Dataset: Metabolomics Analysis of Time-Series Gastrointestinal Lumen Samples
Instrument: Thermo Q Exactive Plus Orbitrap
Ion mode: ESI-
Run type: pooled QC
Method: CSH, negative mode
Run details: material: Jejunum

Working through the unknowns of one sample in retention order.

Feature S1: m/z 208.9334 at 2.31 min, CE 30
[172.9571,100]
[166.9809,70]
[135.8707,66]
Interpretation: Composition C7H4Cl3O-; not identified further. A better scan would help confirm this.

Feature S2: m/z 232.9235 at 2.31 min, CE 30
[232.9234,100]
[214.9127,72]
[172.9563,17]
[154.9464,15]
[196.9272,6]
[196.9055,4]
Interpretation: Reads as inorganic or metal-containing ion. (p = 0.80)

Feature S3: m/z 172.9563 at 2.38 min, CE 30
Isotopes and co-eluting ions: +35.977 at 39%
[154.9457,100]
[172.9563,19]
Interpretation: Ion formula probably C7H3Cl2O-. May be an in-source fragment. (p = 0.86)

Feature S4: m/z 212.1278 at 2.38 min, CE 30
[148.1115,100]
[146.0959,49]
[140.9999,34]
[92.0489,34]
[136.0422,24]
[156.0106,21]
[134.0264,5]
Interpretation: Precursor loses CH2O2 + H2O to 148.1115. The spectrum may be mixed.

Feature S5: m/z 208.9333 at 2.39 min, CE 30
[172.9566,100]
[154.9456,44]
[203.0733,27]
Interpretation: C7H4Cl3O-; most likely C7H5Cl3O as [M-H]-. No structure assigned. A better scan would help confirm this. (p = 0.83)

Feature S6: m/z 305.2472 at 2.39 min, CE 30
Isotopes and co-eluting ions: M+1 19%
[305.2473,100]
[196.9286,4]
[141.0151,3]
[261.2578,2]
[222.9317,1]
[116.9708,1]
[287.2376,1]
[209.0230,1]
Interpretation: Composition C20H33O2-; not identified further.

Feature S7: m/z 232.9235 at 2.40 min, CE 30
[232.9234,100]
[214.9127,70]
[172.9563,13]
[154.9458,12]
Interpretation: Reads as inorganic or metal-containing ion. (p = 0.80)

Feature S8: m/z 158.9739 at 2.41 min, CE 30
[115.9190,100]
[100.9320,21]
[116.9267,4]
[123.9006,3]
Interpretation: Reads as inorganic or metal-containing ion. (p = 0.80)

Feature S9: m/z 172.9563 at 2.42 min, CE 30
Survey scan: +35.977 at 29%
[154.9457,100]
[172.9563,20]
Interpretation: Ion formula probably C7H3Cl2O-. May be an in-source fragment. (p = 0.86)

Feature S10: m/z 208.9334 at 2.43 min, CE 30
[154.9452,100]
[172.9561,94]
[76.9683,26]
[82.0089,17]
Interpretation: C7H4Cl3O-; most likely C7H5Cl3O as [M-H]-. No structure assigned. A better scan would help confirm this. (p = 0.75)

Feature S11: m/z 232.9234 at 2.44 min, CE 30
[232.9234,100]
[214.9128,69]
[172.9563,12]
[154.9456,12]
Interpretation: Reads as inorganic or metal-containing ion. (p = 0.80)

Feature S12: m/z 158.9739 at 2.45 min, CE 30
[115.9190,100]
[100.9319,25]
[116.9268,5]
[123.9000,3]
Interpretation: Reads as inorganic or metal-containing ion. (p = 0.80)

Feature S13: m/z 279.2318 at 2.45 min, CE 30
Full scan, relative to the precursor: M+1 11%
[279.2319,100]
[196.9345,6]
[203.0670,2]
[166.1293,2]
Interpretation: Ion formula probably C18H31O2-.

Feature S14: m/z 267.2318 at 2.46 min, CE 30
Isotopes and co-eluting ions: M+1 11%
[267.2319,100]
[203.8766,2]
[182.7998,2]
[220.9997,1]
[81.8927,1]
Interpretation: Ion formula probably C17H31O2-.

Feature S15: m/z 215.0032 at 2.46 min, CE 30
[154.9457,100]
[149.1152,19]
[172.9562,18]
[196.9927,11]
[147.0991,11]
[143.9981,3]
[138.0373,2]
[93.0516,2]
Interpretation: Ranked ion formulas (unconfirmed): C10H9Cl2O-, score 0.47. The spectrum may be mixed.

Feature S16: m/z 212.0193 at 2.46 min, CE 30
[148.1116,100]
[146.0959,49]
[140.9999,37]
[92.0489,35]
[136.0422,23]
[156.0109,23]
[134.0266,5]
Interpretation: Not annotated. The spectrum may be mixed.

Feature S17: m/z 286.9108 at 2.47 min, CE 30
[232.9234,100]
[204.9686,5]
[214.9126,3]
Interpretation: Reads as metal adduct ion. (p = 0.62)

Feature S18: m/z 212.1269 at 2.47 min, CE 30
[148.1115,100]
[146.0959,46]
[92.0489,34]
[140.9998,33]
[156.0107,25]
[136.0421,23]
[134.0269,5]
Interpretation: Precursor loses CH2O2 + H2O to 148.1115. The spectrum may be mixed.

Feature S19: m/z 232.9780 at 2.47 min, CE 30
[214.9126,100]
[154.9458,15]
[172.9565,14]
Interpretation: Reads as inorganic or metal-containing ion. (p = 0.80) The spectrum may be mixed.

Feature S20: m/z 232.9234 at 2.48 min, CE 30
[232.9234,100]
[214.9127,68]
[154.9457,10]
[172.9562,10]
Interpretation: Reads as inorganic or metal-containing ion. (p = 0.80)

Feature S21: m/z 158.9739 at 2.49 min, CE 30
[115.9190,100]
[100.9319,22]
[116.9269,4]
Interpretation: Reads as inorganic or metal-containing ion. (p = 0.80)

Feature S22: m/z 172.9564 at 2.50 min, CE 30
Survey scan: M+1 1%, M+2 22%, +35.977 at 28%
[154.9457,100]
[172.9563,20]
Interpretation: Ion formula probably C7H3Cl2O-. May be an in-source fragment. (p = 0.86)

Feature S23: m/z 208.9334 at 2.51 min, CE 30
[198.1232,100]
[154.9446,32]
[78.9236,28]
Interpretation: Composition C7H4Cl3O-; not identified further. A better scan would help confirm this. Much of the strong signal is not assigned to this ion.

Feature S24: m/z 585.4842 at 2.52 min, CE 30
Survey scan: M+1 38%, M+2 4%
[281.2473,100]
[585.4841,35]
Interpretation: [M+Na-2H]- of C36H68O4; probably FAHFA 36:1, CCCCCCCCC=CCCCCCCCC(=O)OC(CCCCCCCCC)CCCCCCCC(=O)O or a near isomer. Another ion of the same compound would help confirm this. (p = 0.73)

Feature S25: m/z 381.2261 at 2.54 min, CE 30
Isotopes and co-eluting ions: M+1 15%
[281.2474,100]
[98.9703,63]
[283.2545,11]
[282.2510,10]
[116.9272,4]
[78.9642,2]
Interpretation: Ion formula probably C19H32F3O4-. Another ion of the same compound would help confirm this.

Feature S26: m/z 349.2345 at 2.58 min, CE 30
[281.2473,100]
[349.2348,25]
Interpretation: C19H34NaO4-; most likely C19H36O4 as [M+Na-2H]-. No structure assigned. Another ion of the same compound would help confirm this. (p = 0.71)

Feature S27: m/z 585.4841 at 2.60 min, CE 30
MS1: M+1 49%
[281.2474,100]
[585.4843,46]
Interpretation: [M+Na-2H]- of C36H68O4; probably FAHFA 36:1, CCCCCCCCC=CCCCCCCCC(=O)OC(CCCCCCCCC)CCCCCCCC(=O)O or a near isomer. Another ion of the same compound would help confirm this. (p = 0.73)

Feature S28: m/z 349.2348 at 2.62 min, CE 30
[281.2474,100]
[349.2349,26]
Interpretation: C19H34NaO4-; most likely C19H36O4 as [M+Na-2H]-. No structure assigned. Another ion of the same compound would help confirm this. (p = 0.74)

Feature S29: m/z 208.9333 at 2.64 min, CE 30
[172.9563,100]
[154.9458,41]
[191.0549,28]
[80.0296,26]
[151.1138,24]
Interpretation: Ion formula probably C7H4Cl3O-. (p = 0.50)

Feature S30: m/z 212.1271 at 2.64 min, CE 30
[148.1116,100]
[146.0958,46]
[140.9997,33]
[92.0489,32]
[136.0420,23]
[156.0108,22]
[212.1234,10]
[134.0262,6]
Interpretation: Precursor loses CH2O2 + H2O to 148.1116.

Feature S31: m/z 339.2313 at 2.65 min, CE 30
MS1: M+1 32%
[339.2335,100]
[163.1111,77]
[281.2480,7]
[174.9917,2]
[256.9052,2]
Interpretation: Ranked ion formulas (unconfirmed): C23H31O2-, score 0.83. The first would be C23H32O2 as [M-H]-.

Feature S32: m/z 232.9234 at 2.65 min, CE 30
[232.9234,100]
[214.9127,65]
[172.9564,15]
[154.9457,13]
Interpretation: Reads as inorganic or metal-containing ion. (p = 0.80)

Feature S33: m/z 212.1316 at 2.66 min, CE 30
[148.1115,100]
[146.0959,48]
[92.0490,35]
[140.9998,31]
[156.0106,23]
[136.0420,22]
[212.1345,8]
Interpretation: Unknown. The spectrum may be mixed.

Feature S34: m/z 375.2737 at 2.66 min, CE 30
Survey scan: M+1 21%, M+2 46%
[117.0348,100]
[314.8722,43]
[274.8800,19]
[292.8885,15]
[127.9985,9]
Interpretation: Ion formula probably C20H39O6-. (p = 0.52)
